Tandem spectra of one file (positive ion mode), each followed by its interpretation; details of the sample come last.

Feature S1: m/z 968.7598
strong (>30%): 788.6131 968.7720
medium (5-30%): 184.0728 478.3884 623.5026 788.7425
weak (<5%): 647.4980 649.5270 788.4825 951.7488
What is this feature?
Tentative composition C63H100NO6+. The selected precursor is its M+2 isotope peak. (p = 0.55). Retention 9.8 min.

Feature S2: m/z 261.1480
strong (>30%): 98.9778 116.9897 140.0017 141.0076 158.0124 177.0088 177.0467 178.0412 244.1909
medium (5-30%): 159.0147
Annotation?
Tentative composition C16H21O3+. A better scan would help confirm this. Some main peaks are unassigned, so the spectrum may be mixed. Retention 9.9 min.

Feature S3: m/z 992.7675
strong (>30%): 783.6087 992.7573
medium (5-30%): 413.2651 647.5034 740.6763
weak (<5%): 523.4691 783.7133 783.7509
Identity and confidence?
Ion formula C65H102NO6+; adduct and structure open. A better scan would help confirm this. Retention 9.8 min.

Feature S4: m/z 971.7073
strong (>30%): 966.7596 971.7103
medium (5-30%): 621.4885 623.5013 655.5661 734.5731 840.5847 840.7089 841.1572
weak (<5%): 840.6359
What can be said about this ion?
Tentative composition C63H96NaO6+. Another ion of the same compound would help confirm this. Retention 9.8 min.

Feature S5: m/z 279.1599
strong (>30%): 149.0235 [C8H5O3+]
medium (5-30%): 121.0291 [C7H5O2+] 149.8227 205.0858 [C12H13O3+ (loss of C4H10O)] 279.1590 [C16H23O4+ precursor]
weak (<5%): 57.0729 150.0081
What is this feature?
Likely Dibutyl phthalate, CCCCOC(=O)c1ccccc1C(=O)OCCCC or a close isomer (C16H22O4, [M+H]+). Likely class: Benzene and substituted derivatives. (p = 0.79). Retention 9.8 min.
Ranked candidates for C16H22O4 [M+H]+: Dibutyl phthalate, CCCCOC(=O)c1ccccc1C(=O)OCCCC (79%); Diisobutyl phthalate, CC(C)COC(=O)c1ccccc1C(=O)OCC(C)C (4%); something else (17%)

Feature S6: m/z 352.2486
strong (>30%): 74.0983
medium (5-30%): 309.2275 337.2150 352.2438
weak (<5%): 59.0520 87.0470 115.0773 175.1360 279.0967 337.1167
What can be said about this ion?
Tentative composition C20H34NO4+. A better scan would help confirm this. Some main peaks are unassigned, so the spectrum may be mixed. Retention 9.8 min.

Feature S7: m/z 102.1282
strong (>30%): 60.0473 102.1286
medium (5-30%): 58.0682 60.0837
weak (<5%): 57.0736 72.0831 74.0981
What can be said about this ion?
Tentative composition C6H16N+. Retention 9.9 min.

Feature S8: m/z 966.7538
strong (>30%): 734.5698 [C47H76NO5+] 966.7568 [C63H100NO6+ precursor]
medium (5-30%): 301.1404 495.4404 [C31H59O4+] 621.4859 [C41H65O4+] 623.5043 [C41H67O4+] 655.5672 [C43H75O4+] 840.6033 840.7099 [C53H94NO6+] 841.1564
Annotation?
Tentative composition C63H100NO6+. (p = 0.77). Retention 9.7 min.

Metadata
Species: Mus musculus
Material: retinal tissue
Time: 1 year old
Sex: male
Method: QTOF positive mode
Dataset: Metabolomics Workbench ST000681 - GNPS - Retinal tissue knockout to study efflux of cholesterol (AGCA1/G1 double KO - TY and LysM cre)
